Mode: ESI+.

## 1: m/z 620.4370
[89.0588,5] (C4H9O2+)
[121.0609,3]
[133.0859,12] (C6H13O3+)
[147.0777,3]
[148.0850,1]
[163.1122,1]
[165.0895,6] (C10H13O2+)
[175.0958,1]
[177.1110,3]
[199.0843,1]
[209.1226,1]
[211.1342,1]
[216.1015,1]
[221.1376,3] (C10H21O5+)
[233.1897,9]
[234.1944,3]
[259.1154,1]
[277.2157,9] (C18H29O2+)
[278.2171,4]
[278.2517,1]
[321.2365,2]
[359.2052,1] (C18H31O7+)
[462.1026,1]
[491.2806,3] (C24H43O10+)
[559.3888,1]
[602.4346,1]
[603.4109,31] (C32H59O10+)
[604.4128,11]
[605.4189,2]
[620.4376,100] (C32H62NO10+ precursor)
Best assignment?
Tentatively Igepal CA, CC(C)(C)CC(C)(C)c1ccc(OCCOCCOCCOCCOCCOCCOCCOCCOCCO)cc1 (C32H58O10, [M+NH4]+). Class: Benzene and substituted derivatives. RT 8.0 min.
Candidates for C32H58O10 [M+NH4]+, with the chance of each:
- Igepal CA, CC(C)(C)CC(C)(C)c1ccc(OCCOCCOCCOCCOCCOCCOCCOCCOCCO)cc1 (58%)
- CCCCCCCCc1ccc(OCCOCCOCCOCCOCCOCCOCCOCCOCCO)cc1 (13%)
- other (29%)

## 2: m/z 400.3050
[89.0594,7]
[121.0665,15]
[133.0880,6]
[165.0860,8]
[167.1004,3]
[177.1058,4]
[199.0735,3]
[209.1157,9] (C12H17O3+)
[210.1245,3]
[221.1495,4]
[233.2010,7]
[254.1466,5]
[271.1542,100] (C14H23O5+)
[272.0367,3]
[272.1404,4]
[272.1633,7]
[322.0387,4]
[383.2801,47] (C22H39O5+)
[384.2774,8]
What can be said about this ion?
Ion formula probably C22H42NO5+. RT 7.8 min.

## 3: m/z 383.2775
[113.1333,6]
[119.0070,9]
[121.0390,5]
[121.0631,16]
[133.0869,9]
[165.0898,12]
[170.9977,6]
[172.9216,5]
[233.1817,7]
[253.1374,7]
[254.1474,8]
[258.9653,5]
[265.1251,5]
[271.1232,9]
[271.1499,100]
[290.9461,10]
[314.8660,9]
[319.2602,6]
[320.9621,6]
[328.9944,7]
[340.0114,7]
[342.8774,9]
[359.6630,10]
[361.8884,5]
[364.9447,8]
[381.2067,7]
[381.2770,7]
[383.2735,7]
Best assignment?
Ion formula probably C22H39O5+. Some main peaks are unassigned, so the spectrum may be mixed. RT 7.9 min.

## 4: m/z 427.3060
[89.0589,7]
[107.0520,6]
[131.0710,5] (C6H11O3+)
[133.0849,23]
[134.0854,6]
[165.0917,21] (C10H13O2+)
[177.1173,10]
[209.1149,11] (C12H17O3+)
[221.1357,4]
[227.1226,5]
[233.1582,6]
[233.1923,6]
[243.9825,9]
[247.0965,9]
[251.0778,8]
[272.1157,8]
[278.9696,4]
[303.1448,8]
[315.1814,100] (C16H27O6+)
[316.1816,14]
[334.9771,6]
[360.9469,4]
[363.0971,9]
[366.9401,4]
[413.2798,7]
[417.2399,7]
[427.3037,55] (C24H43O6+ precursor)
What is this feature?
Ion formula probably C24H43O6+. Another ion of the same compound would help confirm this. RT 7.9 min.

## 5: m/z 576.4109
[87.0457,1]
[89.0589,7] (C4H9O2+)
[121.0647,3] (C8H9O+)
[133.0871,7]
[147.0786,5] (C10H11O+)
[165.0923,3]
[175.1024,2]
[177.1134,6]
[211.1316,2] (C12H19O3+)
[221.1384,1]
[233.1905,14]
[234.1951,2]
[253.1419,2] (C14H21O4+)
[277.2144,7] (C18H29O2+)
[278.2246,3]
[321.2467,1]
[447.2631,7]
[448.2580,2]
[559.3840,42] (C30H55O9+)
[560.3864,11]
[561.3926,3]
[576.4122,100] (C30H58NO9+ precursor)
Which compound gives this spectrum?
[M+NH4]+ of C30H54O9, probably Anapoe-X-114, CC(C)(C)CC(C)(C)c1ccc(OCCOCCOCCOCCOCCOCCOCCOCCO)cc1. Class: Benzene and substituted derivatives. RT 8.1 min.
Candidates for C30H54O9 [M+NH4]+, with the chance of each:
- Anapoe-X-114, CC(C)(C)CC(C)(C)c1ccc(OCCOCCOCCOCCOCCOCCOCCOCCO)cc1 (74%)
- CCCCCCCCc1ccc(OCCOCCOCCOCCOCCOCCOCCOCCO)cc1 (4%)
- other (22%)

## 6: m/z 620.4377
[89.0593,7] (C4H9O2+)
[121.0648,4] (C8H9O+)
[133.0851,7] (C6H13O3+)
[134.0872,1]
[150.0635,1]
[165.0910,1]
[177.1103,2]
[191.1080,1]
[193.1286,1]
[195.1225,1]
[199.0923,1]
[209.1172,1] (C12H17O3+)
[211.1367,1]
[221.1367,2] (C10H21O5+)
[233.1923,7]
[255.1661,1]
[277.2177,9] (C18H29O2+)
[278.2204,1]
[321.2453,2]
[353.2173,2] (C16H33O8+)
[369.0907,1]
[491.2871,4] (C24H43O10+)
[492.3013,1]
[559.3854,1]
[603.4091,24] (C32H59O10+)
[604.3331,1]
[604.4121,8]
[605.4108,2]
[616.8098,1]
[620.4355,100] (C32H62NO10+ precursor)
Which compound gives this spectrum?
Tentatively Igepal CA, CC(C)(C)CC(C)(C)c1ccc(OCCOCCOCCOCCOCCOCCOCCOCCOCCO)cc1 (C32H58O10, [M+NH4]+). RT 8.1 min.
Candidates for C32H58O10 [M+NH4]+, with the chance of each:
- Igepal CA, CC(C)(C)CC(C)(C)c1ccc(OCCOCCOCCOCCOCCOCCOCCOCCOCCO)cc1 (57%)
- CCCCCCCCc1ccc(OCCOCCOCCOCCOCCOCCOCCOCCOCCO)cc1 (13%)
- other (30%)

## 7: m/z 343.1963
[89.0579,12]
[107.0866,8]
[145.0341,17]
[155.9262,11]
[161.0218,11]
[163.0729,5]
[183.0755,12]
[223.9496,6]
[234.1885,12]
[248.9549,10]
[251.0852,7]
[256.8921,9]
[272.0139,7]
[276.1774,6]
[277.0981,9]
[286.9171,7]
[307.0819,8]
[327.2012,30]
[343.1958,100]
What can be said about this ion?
By mass alone: 107.0866 C8H11+, 89.0579 C4H9O2+. Possible markers: 89.0579 (polyethylene glycol unit). No confident formula. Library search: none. RT 7.9 min.

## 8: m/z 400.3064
[83.0865,6] (C6H11+)
[89.0509,5]
[93.0710,6] (C7H9+)
[121.0655,19] (C8H9O+)
[133.0858,33]
[165.0859,9]
[168.1020,8] (C9H14NO2+)
[209.1179,5] (C12H17O3+)
[221.1522,5]
[230.9150,8]
[243.9369,6]
[251.0703,4]
[259.0295,6]
[270.7502,3]
[270.9367,5]
[271.1580,100]
[272.1582,32]
[277.2202,6]
[278.2184,5]
[289.1432,4]
[323.1717,4]
[340.8561,4]
[341.9179,4]
[350.8956,5]
[359.3255,6]
[368.2125,7]
[371.0647,5]
[379.1555,4]
[383.2774,51] (C22H39O5+)
[384.2824,9]
[385.2721,8]
[397.2488,6]
[400.3015,9] (C22H42NO5+ precursor)
Which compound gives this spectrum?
Ion formula probably C22H42NO5+. RT 7.9 min.

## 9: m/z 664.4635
[77.0373,1] (C6H5+)
[89.0606,9] (C4H9O2+)
[121.0599,3]
[122.0675,1]
[131.0693,2] (C6H11O3+)
[133.0849,8] (C6H13O3+)
[147.0738,2]
[149.0944,3] (C10H13O+)
[150.0650,3]
[165.0898,2] (C10H13O2+)
[175.1034,1]
[177.1121,11]
[191.1096,1]
[209.1146,2] (C12H17O3+)
[211.1328,2] (C12H19O3+)
[233.1914,8]
[253.1471,1]
[260.2080,2]
[265.1623,1] (C12H25O6+)
[277.2155,9] (C18H29O2+)
[278.2202,4]
[303.2275,1]
[321.2423,4] (C20H33O3+)
[371.2310,1]
[388.8459,1]
[403.2237,1]
[419.2171,1]
[535.3292,1]
[536.3064,2] (C25H46NO11+)
[566.5316,1]
[597.3400,2]
[598.3496,1]
[647.4362,19] (C34H63O11+)
[648.4370,6]
[649.4296,2]
[664.4639,100] (C34H66NO11+ precursor)
Annotation?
[M+NH4]+ of C34H62O11; a weak lead is Oxtoxynol-10, CC(C)(C)CC(C)(C)c1ccc(OCCOCCOCCOCCOCCOCCOCCOCCOCCOCCO)cc1 or something close to it. Class: Benzene and substituted derivatives. RT 8.1 min.
Candidates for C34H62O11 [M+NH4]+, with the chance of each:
- Oxtoxynol-10, CC(C)(C)CC(C)(C)c1ccc(OCCOCCOCCOCCOCCOCCOCCOCCOCCOCCO)cc1 (35%)
- CCCCCCCCc1ccc(OCCOCCOCCOCCOCCOCCOCCOCCOCCOCCO)cc1 (6%)
- CCCCCC(C)(C)c1ccc(OCCOCCOCCOCCOCCOCCOCCOCCOCCOCCO)cc1 (4%)
- CC(C)(C)c1ccc(OCCOCCOCCOCCOCCOCCOCCOCCOCCOCCO)c(C(C)(C)C)c1 (3%)
- other (52%)

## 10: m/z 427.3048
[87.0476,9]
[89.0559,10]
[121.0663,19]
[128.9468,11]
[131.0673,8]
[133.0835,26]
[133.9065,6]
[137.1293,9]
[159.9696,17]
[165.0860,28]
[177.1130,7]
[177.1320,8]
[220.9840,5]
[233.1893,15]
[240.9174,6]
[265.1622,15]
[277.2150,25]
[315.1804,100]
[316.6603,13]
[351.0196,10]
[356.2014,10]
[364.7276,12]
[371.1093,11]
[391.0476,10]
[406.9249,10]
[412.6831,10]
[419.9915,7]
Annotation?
Ion formula probably C24H43O6+. Another ion of the same compound would help confirm this. RT 7.8 min.

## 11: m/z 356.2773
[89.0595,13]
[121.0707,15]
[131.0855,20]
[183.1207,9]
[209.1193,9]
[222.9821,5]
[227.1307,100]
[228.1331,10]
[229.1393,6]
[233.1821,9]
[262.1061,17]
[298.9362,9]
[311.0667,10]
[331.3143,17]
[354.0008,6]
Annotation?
Composition C20H38NO4+; not identified further. This scan alone may not settle the call. Some main peaks are unassigned, so the spectrum may be mixed. RT 8.0 min.

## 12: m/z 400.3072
[89.0616,21]
[113.1306,5] (C8H17+)
[121.0634,21] (C8H9O+)
[133.0973,14]
[165.0838,8]
[177.1153,4]
[183.1033,10]
[190.9370,5]
[195.1028,5]
[199.1221,6]
[208.1359,5]
[209.1243,10]
[221.1363,6]
[232.9848,6]
[233.1838,10]
[265.0452,4]
[271.1521,100] (C14H23O5+)
[271.9182,6]
[272.1615,30]
[275.1597,5]
[284.9477,5]
[289.1353,6]
[310.0528,7]
[339.9690,4]
[354.8767,4]
[355.0534,4]
[365.7070,5]
[368.2158,5]
[377.9972,6]
[383.2817,75]
[384.2858,11]
[387.2161,5]
[387.2485,6]
[391.2348,7]
[398.2204,5]
[400.3129,11]
Identity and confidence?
Composition C22H42NO5+; not identified further. This scan alone may not settle the call. RT 7.8 min.

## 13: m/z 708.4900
[89.0608,13] (C4H9O2+)
[117.0731,3]
[121.0605,3]
[133.0582,1]
[133.0871,10]
[133.8201,2]
[147.0822,3]
[149.0952,5] (C10H13O+)
[165.0842,4]
[167.1053,1] (C10H15O2+)
[177.1201,4]
[184.0998,1]
[209.1365,2] (C9H21O5+)
[219.1302,1]
[221.1408,2]
[233.1874,15]
[234.2004,4]
[243.1088,1]
[247.2031,2] (C17H27O+)
[259.1665,1] (C17H23O2+)
[259.2076,2]
[265.1711,2]
[271.1591,1]
[277.2157,17] (C18H29O2+)
[278.2159,2]
[299.1804,2] (C23H23+)
[309.1695,2] (C17H25O5+)
[321.2470,2]
[347.2084,2]
[541.3653,1]
[579.3334,2] (C28H51O12+)
[691.4589,21] (C36H67O12+)
[691.5402,2]
[692.4747,4]
[693.4884,2]
[708.4876,100] (C36H70NO12+ precursor)
What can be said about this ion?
Ion formula probably C36H70NO12+. RT 8.0 min.
Candidates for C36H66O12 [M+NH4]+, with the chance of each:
- CCCCCCCCc1ccc(OCCOCCOCCOCCOCCOCCOCCOCCOCCOCCOCCO)cc1 (7%)
- Octoxynol-11, CC(C)(C)CC(C)(C)c1ccc(OCCOCCOCCOCCOCCOCCOCCOCCOCCOCCOCCO)cc1 (7%)
- other (86%)

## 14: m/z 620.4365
[87.0443,1] (C4H7O2+)
[89.0600,7] (C4H9O2+)
[92.0681,1]
[117.0887,1]
[121.0652,5] (C8H9O+)
[131.0710,1] (C6H11O3+)
[133.0852,13] (C6H13O3+)
[134.0744,1]
[140.0605,1]
[149.0985,2]
[150.0666,2]
[165.0905,5] (C10H13O2+)
[166.0966,1]
[177.1132,3]
[178.1187,1]
[231.1715,1] (C16H23O+)
[233.1902,16]
[235.2012,1]
[239.1597,1]
[255.1557,2] (C14H23O4+)
[277.2157,16] (C18H29O2+)
[278.2173,4]
[283.1761,1] (C12H27O7+)
[287.1493,1]
[303.2357,1]
[391.1924,1]
[398.2389,1]
[416.9088,1]
[455.3304,1]
[491.2861,3] (C24H43O10+)
[492.2901,1]
[603.4117,28] (C32H59O10+)
[604.4120,9]
[605.4099,3]
[606.4174,1]
[620.4382,100] (C32H62NO10+ precursor)
What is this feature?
Tentatively Igepal CA, CC(C)(C)CC(C)(C)c1ccc(OCCOCCOCCOCCOCCOCCOCCOCCOCCO)cc1 (C32H58O10, [M+NH4]+). Class: Benzene and substituted derivatives. RT 8.0 min.
Candidates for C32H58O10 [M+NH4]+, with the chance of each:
- Igepal CA, CC(C)(C)CC(C)(C)c1ccc(OCCOCCOCCOCCOCCOCCOCCOCCOCCO)cc1 (57%)
- CCCCCCCCc1ccc(OCCOCCOCCOCCOCCOCCOCCOCCOCCO)cc1 (13%)
- other (30%)

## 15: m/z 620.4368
[89.0612,5]
[121.0638,4] (C8H9O+)
[133.0856,6] (C6H13O3+)
[134.0913,1]
[147.0805,4] (C10H11O+)
[149.0961,1] (C10H13O+)
[159.1173,1]
[165.0925,4]
[177.1115,3]
[209.1135,2]
[233.1883,8]
[234.1933,2]
[275.2303,2]
[277.2166,9] (C18H29O2+)
[278.2229,2]
[321.2423,3] (C20H33O3+)
[491.2837,4] (C24H43O10+)
[603.4106,32] (C32H59O10+)
[604.4101,9]
[605.4109,2]
[620.4371,100] (C32H62NO10+ precursor)
Annotation?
Tentatively Igepal CA, CC(C)(C)CC(C)(C)c1ccc(OCCOCCOCCOCCOCCOCCOCCOCCOCCO)cc1 (C32H58O10, [M+NH4]+). Class: Benzene and substituted derivatives. RT 8.0 min.
Candidates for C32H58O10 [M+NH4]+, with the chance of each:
- Igepal CA, CC(C)(C)CC(C)(C)c1ccc(OCCOCCOCCOCCOCCOCCOCCOCCOCCO)cc1 (58%)
- CCCCCCCCc1ccc(OCCOCCOCCOCCOCCOCCOCCOCCOCCO)cc1 (13%)
- other (29%)

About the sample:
Sample origin: Citrus sinensis
Instrument: maXis 4G
Study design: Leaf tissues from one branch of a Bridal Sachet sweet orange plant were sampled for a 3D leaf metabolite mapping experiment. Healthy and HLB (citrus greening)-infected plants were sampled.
Material: leaf
Extract: ethanol (100%)
Dataset: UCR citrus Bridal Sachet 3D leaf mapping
